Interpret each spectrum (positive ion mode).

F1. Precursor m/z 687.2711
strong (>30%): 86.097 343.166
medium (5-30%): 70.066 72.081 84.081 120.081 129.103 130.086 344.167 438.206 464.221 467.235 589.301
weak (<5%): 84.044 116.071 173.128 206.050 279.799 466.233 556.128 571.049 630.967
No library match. No formula scored well. Small ions: 129.103 C6H13N2O+, 120.081 C8H10N+, 86.097 C5H12N+, 84.081 C5H10N+, 72.081 C4H10N+, 70.066 C4H8N+. RT 2.7 min.

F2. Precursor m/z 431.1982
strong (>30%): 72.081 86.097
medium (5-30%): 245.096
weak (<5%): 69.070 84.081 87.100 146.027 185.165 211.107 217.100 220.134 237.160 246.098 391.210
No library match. No formula scored well. Small ions: 86.097 C5H12N+, 72.081 C4H10N+. RT 2.7 min.

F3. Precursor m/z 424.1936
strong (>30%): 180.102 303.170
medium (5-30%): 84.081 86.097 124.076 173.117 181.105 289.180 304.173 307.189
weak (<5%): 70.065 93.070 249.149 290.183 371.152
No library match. No formula scored well. Small ions: 86.097 C5H12N+, 84.081 C5H10N+. RT 2.7 min.

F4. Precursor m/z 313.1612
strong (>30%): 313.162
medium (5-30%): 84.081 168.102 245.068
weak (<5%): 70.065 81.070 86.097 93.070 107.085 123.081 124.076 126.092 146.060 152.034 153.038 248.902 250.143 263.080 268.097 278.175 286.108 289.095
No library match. No formula scored well. Small ions: 107.085 C8H11+, 93.070 C7H9+, 86.097 C5H12N+, 84.081 C5H10N+, 81.070 C6H9+, 70.065 C4H8N+. RT 2.7 min.

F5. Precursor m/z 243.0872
strong (>30%): 243.088 [precursor]
medium (5-30%): 172.087 [C10H10N3+] 216.077 [C11H10N3O2+]
weak (<5%): 56.965 81.070 84.081 86.096 107.049 [C7H7O+] 109.101 141.020 165.038 169.023 171.044 173.090 178.028 187.033 189.087 197.013 198.067 [C11H8N3O+] 200.082 [C11H10N3O+] 201.031 217.080
[M+H]+ of C12H10N4O2; best candidate, uncertain: lumichrome, Cc1cc2nc3[nH]c(=O)[nH]c(=O)c3nc2cc1C. Likely class: Pteridines and derivatives. RT 2.7 min.
Chance of each structure for C12H10N4O2 [M+H]+: lumichrome, Cc1cc2nc3[nH]c(=O)[nH]c(=O)c3nc2cc1C: 0.56; 9,10-dimethylbenzo[g]pteridine-2,4-dione, Cc1cccc2nc3c(=O)[nH]c(=O)nc-3n(C)c12: 0.03; other: 0.41

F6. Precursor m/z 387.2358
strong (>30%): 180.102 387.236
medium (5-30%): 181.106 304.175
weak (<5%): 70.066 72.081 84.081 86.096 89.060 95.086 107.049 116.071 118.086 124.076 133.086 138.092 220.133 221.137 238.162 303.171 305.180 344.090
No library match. No formula scored well. Small ions: 118.086 C5H12NO2+, 89.060 C4H9O2+, 86.096 C5H12N+, 84.081 C5H10N+, 72.081 C4H10N+, 70.066 C4H8N+. RT 2.7 min.

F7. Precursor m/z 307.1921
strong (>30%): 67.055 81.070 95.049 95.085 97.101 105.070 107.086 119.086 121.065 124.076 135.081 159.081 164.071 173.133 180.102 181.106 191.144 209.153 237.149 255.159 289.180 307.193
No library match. No formula scored well. Small ions: 173.133 C13H17+, 121.065 C8H9O+, 119.086 C9H11+, 107.086 C8H11+, 105.070 C8H9+, 97.101 C7H13+, 95.085 C7H11+, 81.070 C6H9+, 67.055 C5H7+. RT 2.7 min.

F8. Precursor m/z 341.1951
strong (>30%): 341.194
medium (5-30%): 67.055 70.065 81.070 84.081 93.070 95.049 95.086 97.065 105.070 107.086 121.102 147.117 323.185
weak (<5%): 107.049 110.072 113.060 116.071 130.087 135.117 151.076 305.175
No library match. No formula scored well. Mass differences fit H2O to 323.185, 2 H2O to 305.175. Small ions: 147.117 C11H15+, 135.117 C10H15+, 130.087 C6H12NO2+, 116.071 C5H10NO2+, 107.086 C8H11+, 105.070 C8H9+, 95.086 C7H11+, 95.049 C6H7O+, 93.070 C7H9+, 84.081 C5H10N+, 81.070 C6H9+, 70.065 C4H8N+, 67.055 C5H7+. RT 2.7 min.

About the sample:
Species: Mus musculus
Acquired on: Q Exactive
This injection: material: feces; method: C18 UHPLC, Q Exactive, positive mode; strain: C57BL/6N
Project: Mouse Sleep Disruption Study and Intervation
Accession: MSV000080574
